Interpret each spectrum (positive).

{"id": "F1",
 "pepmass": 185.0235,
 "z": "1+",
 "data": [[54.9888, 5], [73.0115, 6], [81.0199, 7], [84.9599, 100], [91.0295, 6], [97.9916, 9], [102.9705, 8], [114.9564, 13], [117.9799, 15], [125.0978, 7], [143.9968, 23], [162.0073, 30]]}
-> Likely calcium adduct ion: CaC5H9N2O3+. tR 664 s.

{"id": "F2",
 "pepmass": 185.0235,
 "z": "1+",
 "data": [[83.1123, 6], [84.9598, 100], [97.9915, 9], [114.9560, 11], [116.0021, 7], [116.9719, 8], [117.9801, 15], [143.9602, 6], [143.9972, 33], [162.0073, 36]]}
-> Likely calcium adduct ion: CaC5H9N2O3+. tR 693 s.

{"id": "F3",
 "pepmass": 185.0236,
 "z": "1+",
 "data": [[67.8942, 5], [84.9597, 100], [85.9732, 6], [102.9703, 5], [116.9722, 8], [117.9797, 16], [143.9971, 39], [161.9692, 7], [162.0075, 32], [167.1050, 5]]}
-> Likely calcium adduct ion: CaC5H9N2O3+. tR 718 s.

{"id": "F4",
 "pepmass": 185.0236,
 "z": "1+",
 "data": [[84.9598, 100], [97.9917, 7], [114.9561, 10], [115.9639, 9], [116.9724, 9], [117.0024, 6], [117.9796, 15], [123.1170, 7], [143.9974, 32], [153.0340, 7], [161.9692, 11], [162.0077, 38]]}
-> Reads as inorganic or metal-containing ion. tR 756 s.

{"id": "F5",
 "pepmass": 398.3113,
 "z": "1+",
 "data": [[57.0339, 8, "C3H5O+"], [59.0495, 100, "C3H7O+"], [73.0651, 6, "C4H9O+"], [117.0910, 30, "C6H13O2+"], [175.1334, 14, "C9H19O3+"], [207.1586, 5, "C10H23O4+"], [233.1758, 6], [323.7608, 4], [381.2854, 17, "C19H41O7+ (NH3 lost)"]]}
-> Tentatively COC(C)COC(C)COC(C)COC(C)COC(C)COC(C)CO or a related isomer (C19H40O7, [M+NH4]+). Class: Organooxygen compounds. tR 767 s.
Possible structures for C19H40O7 [M+NH4]+ (probability): COC(C)COC(C)COC(C)COC(C)COC(C)COC(C)CO 6% | COCC(C)OCC(C)OCC(C)OCC(C)OCC(C)OCC(C)O 4% | not listed 90%

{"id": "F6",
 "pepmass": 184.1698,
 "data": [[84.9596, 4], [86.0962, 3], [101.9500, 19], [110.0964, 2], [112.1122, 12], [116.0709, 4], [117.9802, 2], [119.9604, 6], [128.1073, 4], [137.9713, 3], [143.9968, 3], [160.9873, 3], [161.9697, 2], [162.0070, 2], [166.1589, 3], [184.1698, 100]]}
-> Ion formula probably C11H22NO+. tR 793 s.

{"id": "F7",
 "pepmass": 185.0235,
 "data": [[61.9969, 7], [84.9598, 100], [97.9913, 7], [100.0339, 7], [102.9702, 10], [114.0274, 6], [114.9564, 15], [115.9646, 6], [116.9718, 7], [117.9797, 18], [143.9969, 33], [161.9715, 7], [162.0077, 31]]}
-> Likely calcium adduct ion: CaC5H9N2O3+. tR 794 s.

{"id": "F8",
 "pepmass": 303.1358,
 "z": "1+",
 "data": [[57.0703, 100, "C4H9+"], [146.1505, 5], [149.0962, 51, "C10H13O+"], [149.9169, 5], [163.7937, 6], [168.9974, 5], [191.0105, 35, "C6H8O5P+"], [205.0316, 6], [205.1596, 35, "C14H21O+ (H3PO4 lost)"], [217.8020, 6], [247.0733, 42, "C10H16O5P+ (C4H8 lost)"], [303.1357, 55, "precursor"]]}
-> Ion formula probably C14H24O5P+. tR 796 s.
Possible structures for C14H23O5P [M+H]+ (probability): (3,5-ditert-butyl-4-hydroxyphenyl) dihydrogen phosphate, CC(C)(C)c1cc(OP(=O)(O)O)cc(C(C)(C)C)c1O 19% | CC(C)(C)c1cc(OP(=O)(O)O)c(C(C)(C)C)cc1O (in silico) 4% | not listed 77%

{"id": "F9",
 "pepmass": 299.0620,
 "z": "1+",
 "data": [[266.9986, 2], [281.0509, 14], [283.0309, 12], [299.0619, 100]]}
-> Reads as metal adduct ion. tR 799 s.

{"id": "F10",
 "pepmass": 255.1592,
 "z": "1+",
 "data": [[57.0702, 6, "C4H9+"], [75.0260, 5], [93.0366, 5], [107.9669, 5], [109.1011, 11, "C8H13+"], [137.0963, 7, "C9H13O+"], [139.0754, 11, "C8H11O2+"], [149.1326, 9, "C11H17+"], [151.1483, 8, "C11H19+"], [167.1428, 5, "C11H19O+ (C3H4O3 lost)"], [195.1381, 100, "C12H19O2+ (C2H4O2 lost)"], [232.9289, 4]]}
-> Ion C14H23O4+, likely [M+H]+ of C14H22O4; structure open. tR 816 s.

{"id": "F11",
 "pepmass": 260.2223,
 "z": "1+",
 "data": [[70.0654, 6, "C4H8N+"], [88.0759, 46, "C4H10NO+"], [106.0864, 100, "C4H12NO2+"], [113.0598, 12, "C6H9O2+"], [176.0661, 6], [199.1692, 22, "C12H23O2+ (C2H7NO lost)"], [260.2221, 45, "precursor"]]}
-> Likely N,N-bis(2-hydroxyethyl)decanamide, CCCCCCCCCC(=O)N(CCO)CCO (C14H29NO3, [M+H]+). tR 822 s.
Possible structures for C14H29NO3 [M+H]+ (probability): N,N-bis(2-hydroxyethyl)decanamide, CCCCCCCCCC(=O)N(CCO)CCO 76% | not listed 24%

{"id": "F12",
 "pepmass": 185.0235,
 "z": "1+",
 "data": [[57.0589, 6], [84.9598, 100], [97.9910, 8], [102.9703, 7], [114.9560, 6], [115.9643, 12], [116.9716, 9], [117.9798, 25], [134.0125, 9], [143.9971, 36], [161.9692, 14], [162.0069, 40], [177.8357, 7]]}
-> Likely calcium adduct ion: CaC5H9N2O3+. tR 827 s.

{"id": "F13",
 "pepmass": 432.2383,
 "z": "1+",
 "data": [[69.0336, 6, "C4H5O+"], [105.0699, 100, "C8H9+"], [121.0648, 29, "C8H9O+"], [129.0548, 4, "C6H9O3+"], [387.1799, 12, "C22H27O6+ (C2H7N lost)"]]}
-> Ion formula probably C24H34NO6+. tR 848 s.

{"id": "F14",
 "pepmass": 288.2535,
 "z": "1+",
 "data": [[57.0703, 4, "C4H9+"], [74.0598, 6, "C3H8NO+"], [88.0758, 18, "C4H10NO+"], [90.9765, 13], [116.0705, 7, "C5H10NO2+"], [156.1368, 4], [220.9345, 7], [242.2478, 16, "C15H32NO+ (CH2O2 lost)"], [288.2535, 100, "precursor"]]}
-> Tentatively CCCCCCCCCCCCCNC(CO)C(=O)O or a related isomer (C16H33NO3, [M+H]+). Class: Carboxylic acids and derivatives. tR 854 s.

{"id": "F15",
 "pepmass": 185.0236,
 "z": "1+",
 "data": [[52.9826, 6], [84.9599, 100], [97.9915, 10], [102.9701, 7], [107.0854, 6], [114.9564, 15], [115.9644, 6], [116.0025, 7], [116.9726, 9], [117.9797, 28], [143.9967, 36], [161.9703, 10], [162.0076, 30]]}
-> Likely calcium adduct ion: CaC5H9N2O3+. tR 857 s.

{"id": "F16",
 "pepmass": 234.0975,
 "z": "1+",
 "data": [[73.0285, 100, "C3H5O2+"], [188.0916, 60, "C8H14NO4+ (CH2O2 lost)"], [234.0974, 49, "precursor"]]}
-> Ion C9H16NO6+, likely [M+H]+ of C9H15NO6; structure open. Class: Carboxylic acids and derivatives. tR 858 s.
Possible structures for C9H15NO6 [M+H]+ (probability): 2-[bis(2-formyloxyethyl)amino]ethyl formate, O=COCCN(CCOC=O)CCOC=O 9% | 3-[bis(2-carboxyethyl)amino]propanoic acid, O=C(O)CCN(CCC(=O)O)CCC(=O)O 3% | not listed 88%

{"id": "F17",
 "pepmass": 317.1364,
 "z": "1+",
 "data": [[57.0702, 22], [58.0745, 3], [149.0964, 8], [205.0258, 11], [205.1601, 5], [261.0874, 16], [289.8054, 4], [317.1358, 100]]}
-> By mass alone: 149.0964 C10H13O+, 57.0702 C4H9+. tR 867 s.

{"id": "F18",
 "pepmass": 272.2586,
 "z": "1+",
 "data": [[57.0702, 3, "C4H9+"], [58.0655, 13, "C3H8N+"], [71.0857, 2, "C5H11+"], [104.0707, 15, "C4H10NO2+"], [112.9096, 2], [142.1593, 1, "C9H20N+"], [254.2487, 8, "C16H32NO+ (H2O lost)"], [272.2588, 100, "precursor"]]}
-> [M+H]+ of C16H33NO2; probably 2-(Dodecyldimethylammonio)acetate, CCCCCCCCCCCC[N+](C)(C)CC(=O)[O-] or a near isomer. Class: Carboxylic acids and derivatives. tR 874 s.
Possible structures for C16H33NO2 [M+H]+ (probability): 2-(Dodecyldimethylammonio)acetate, CCCCCCCCCCCC[N+](C)(C)CC(=O)[O-] 80% | not listed 20%

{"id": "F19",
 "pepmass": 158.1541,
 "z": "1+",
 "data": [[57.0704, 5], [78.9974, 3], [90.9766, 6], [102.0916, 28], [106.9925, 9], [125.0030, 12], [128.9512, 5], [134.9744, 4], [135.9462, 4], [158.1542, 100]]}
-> The ion is C9H20NO+. tR 875 s.

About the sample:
Instrument: Q Exactive HF
Preparation in this study: Untargeted LC-MS on Q Exactive HF with data-dependent acquisition, reversed-phase and HILIC, positive mode.
Method: reversed-phase LC, positive mode, DDA
Run type: pooled QC
Title: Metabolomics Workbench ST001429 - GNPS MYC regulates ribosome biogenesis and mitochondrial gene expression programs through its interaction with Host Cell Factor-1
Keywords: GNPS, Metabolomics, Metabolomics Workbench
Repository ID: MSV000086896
